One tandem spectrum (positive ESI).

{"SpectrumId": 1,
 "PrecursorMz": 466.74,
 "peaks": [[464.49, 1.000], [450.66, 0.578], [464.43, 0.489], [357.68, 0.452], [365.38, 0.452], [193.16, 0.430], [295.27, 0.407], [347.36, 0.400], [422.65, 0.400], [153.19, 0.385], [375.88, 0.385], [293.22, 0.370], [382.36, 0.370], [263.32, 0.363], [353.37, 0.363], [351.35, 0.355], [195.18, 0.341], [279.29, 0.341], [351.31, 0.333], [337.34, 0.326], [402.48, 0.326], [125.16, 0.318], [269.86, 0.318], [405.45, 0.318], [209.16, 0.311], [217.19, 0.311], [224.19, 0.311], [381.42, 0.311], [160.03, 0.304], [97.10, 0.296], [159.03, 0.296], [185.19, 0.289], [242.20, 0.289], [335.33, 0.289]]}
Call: Ion formula probably C12H2BrCl6O2+. It comes off at 645 s.

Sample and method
Organisms in the study include: Acropora, Porites
Instrument: maXis
Study design: Coral holobionts on remote reef islands were sampled along transects across the interface with competing algae or other corals. Samples A to E run from coral, through the interaction zone, into the competitor. The study tests how self versus non-self interactions change the coral metabolome.
This injection: material: coral or algae tissue disc; setting: Vostok island; method: maXis qTOF positive mode; extract: 70% methanol; transect sample: E
Study: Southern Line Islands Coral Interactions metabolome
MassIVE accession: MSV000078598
